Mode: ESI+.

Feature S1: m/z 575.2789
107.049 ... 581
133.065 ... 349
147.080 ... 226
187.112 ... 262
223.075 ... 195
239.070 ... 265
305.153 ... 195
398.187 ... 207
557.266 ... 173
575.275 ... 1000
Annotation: Low-mass fragments fit 107.049 C7H7O+. Formula: undetermined. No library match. It comes off at 6.3 min.

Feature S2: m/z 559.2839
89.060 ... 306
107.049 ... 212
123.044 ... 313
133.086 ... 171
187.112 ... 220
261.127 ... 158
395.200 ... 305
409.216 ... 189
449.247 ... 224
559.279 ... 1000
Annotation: Low-mass fragments fit 133.086 C6H13O3+, 123.044 C7H7O2+, 107.049 C7H7O+, 89.060 C4H9O2+. Formula: undetermined. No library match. It comes off at 6.3 min.

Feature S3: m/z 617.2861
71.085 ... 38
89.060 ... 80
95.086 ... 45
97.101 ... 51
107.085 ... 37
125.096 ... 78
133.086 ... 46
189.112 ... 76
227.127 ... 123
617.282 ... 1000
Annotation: Low-mass fragments fit 133.086 C6H13O3+, 125.096 C8H13O+, 107.085 C8H11+, 97.101 C7H13+, 95.086 C7H11+, 89.060 C4H9O2+, 71.085 C5H11+. Formula: undetermined. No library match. It comes off at 6.3 min.

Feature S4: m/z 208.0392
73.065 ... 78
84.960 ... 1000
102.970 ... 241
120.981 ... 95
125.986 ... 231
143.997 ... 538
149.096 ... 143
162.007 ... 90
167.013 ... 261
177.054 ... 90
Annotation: Likely calcium adduct ion: CaC7H10N3O2+. This scan alone may not settle the call. It comes off at 6.3 min.

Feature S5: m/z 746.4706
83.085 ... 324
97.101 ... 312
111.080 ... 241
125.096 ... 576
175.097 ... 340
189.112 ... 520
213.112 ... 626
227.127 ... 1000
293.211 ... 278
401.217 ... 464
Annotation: Low-mass fragments fit 125.096 C8H13O+, 111.080 C7H11O+, 97.101 C7H13+, 83.085 C6H11+. Formula: undetermined. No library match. It comes off at 6.3 min.

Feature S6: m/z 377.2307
73.065 ... 142 "C4H9O+"
93.070 ... 143 "C7H9+"
95.086 ... 166 "C7H11+"
107.085 ... 132 "C8H11+"
119.085 ... 131 "C9H11+"
125.060 ... 141 "C7H9O2+"
125.096 ... 148 "C8H13O+"
267.156 ... 269 "C13H24NaO4+ loss of C7H10O"
337.104 ... 650
377.229 ... 1000 "C20H34NaO5+ precursor"
Annotation: Best ion formula, uncertain: C20H34NaO5+. This scan alone may not settle the call. It comes off at 6.3 min.

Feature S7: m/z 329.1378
81.070 ... 46 "C6H9+"
83.086 ... 35
93.070 ... 38
95.085 ... 47 "C7H11+"
105.033 ... 75 "C7H5O+"
109.101 ... 39
119.049 ... 333 "C8H7O+"
149.060 ... 721 "C9H9O2+ loss of C10H12O3"
163.075 ... 1000 "C10H11O2+ loss of C9H10O3"
164.079 ... 52
Annotation: [M+H]+ of C19H20O5; best candidate, uncertain: 2-(2-benzoyloxyethoxy)ethyl 4-methylbenzoate, Cc1ccc(C(=O)OCCOCCOC(=O)c2ccccc2)cc1. Likely class: Benzene and substituted derivatives. It comes off at 6.3 min.
Chance of each structure for C19H20O5 [M+H]+: 2-(2-benzoyloxyethoxy)ethyl 4-methylbenzoate, Cc1ccc(C(=O)OCCOCCOC(=O)c2ccccc2)cc1, p=60%; none of these, p=40%

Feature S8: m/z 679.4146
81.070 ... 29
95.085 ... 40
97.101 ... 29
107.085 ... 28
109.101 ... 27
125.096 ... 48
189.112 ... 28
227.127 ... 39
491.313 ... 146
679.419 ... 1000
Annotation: Low-mass fragments fit 125.096 C8H13O+, 109.101 C8H13+, 107.085 C8H11+, 97.101 C7H13+, 95.085 C7H11+, 81.070 C6H9+. Tentative formulas, best first: C32H65NaO11P+ 0.10. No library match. It comes off at 6.3 min.

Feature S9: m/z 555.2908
57.070 ... 190 "C4H9+"
71.086 ... 176 "C5H11+"
81.070 ... 185 "C6H9+"
83.085 ... 165 "C6H11+"
95.085 ... 217 "C7H11+"
98.984 ... 206 "H4O4P+"
109.101 ... 183 "C8H13+"
125.096 ... 197 "C8H13O+"
155.010 ... 1000 "C3H8O5P+"
313.273 ... 590 "C19H37O3+"
Annotation: Probably LPI 16:0, C25H49O12P, as [M+H-H2O]+. It comes off at 6.3 min.

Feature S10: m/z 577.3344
81.070 ... 103 "C6H9+"
107.049 ... 145 "C7H7O+"
107.085 ... 99 "C8H11+"
109.101 ... 106 "C8H13+"
123.042 ... 100 "C5H8NaO2+"
125.096 ... 181 "C8H13O+"
227.127 ... 150 "C12H19O4+"
275.125 ... 254 "C14H20NaO4+"
361.198 ... 120 "C19H30NaO5+"
577.336 ... 1000 "C30H50NaO9+ precursor"
Annotation: Likely formula C30H50O9 ([M+Na]+, ion C30H50NaO9+). This scan alone may not settle the call. It comes off at 6.3 min.

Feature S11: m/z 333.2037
71.086 ... 43 "C5H11+"
81.070 ... 43 "C6H9+"
105.033 ... 55 "C7H5O+"
138.128 ... 50
149.060 ... 779 "C9H9O2+ loss of C9H21NaO2"
150.063 ... 145
163.112 ... 46 "C11H15O+ loss of C7H15NaO3"
180.138 ... 53
291.193 ... 46 "C16H28NaO3+ loss of C2H2O"
333.203 ... 1000 "C18H30NaO4+ precursor"
Annotation: Best ion formula, uncertain: C18H30NaO4+. This ion alone may not settle the call. It comes off at 6.3 min.

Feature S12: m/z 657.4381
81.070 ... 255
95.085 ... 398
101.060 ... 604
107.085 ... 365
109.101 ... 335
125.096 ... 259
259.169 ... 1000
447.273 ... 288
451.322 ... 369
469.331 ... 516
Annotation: Low-mass fragments fit 125.096 C8H13O+, 109.101 C8H13+, 107.085 C8H11+, 101.060 C5H9O2+, 95.085 C7H11+, 81.070 C6H9+. Formula: undetermined. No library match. It comes off at 6.3 min.

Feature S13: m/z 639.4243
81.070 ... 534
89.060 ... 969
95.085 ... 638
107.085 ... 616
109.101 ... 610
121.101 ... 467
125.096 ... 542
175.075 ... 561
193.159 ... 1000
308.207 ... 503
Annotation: Low-mass fragments fit 125.096 C8H13O+, 121.101 C9H13+, 109.101 C8H13+, 107.085 C8H11+, 95.085 C7H11+, 89.060 C4H9O2+, 81.070 C6H9+. Formula: undetermined. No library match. It comes off at 6.4 min.

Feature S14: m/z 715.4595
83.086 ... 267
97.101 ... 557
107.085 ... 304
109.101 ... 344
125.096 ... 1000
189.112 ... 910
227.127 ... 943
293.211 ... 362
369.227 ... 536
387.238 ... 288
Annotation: Low-mass fragments fit 125.096 C8H13O+, 109.101 C8H13+, 107.085 C8H11+, 97.101 C7H13+, 83.086 C6H11+. Formula: undetermined. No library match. It comes off at 6.4 min.

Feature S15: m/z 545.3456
57.070 ... 75 "C4H9+"
81.070 ... 91 "C6H9+"
89.060 ... 83
93.070 ... 91 "C7H9+"
95.086 ... 97 "C7H11+"
97.101 ... 73 "C7H13+"
107.085 ... 106 "C8H11+"
125.096 ... 129 "C8H13O+"
133.101 ... 69 "C10H13+"
545.349 ... 1000 "C32H49O7+ precursor"
Annotation: Best ion formula, uncertain: C32H49O7+. This scan alone may not settle the call. It comes off at 6.4 min.

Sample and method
Source given for the study: built environment
Acquired on: Q Exactive
Setting: office building
Surface location: counter top
Material: plastic surface swab
Method: C18 positive ESI Q Exactive Plus
Extract: 50% ethanol
Title: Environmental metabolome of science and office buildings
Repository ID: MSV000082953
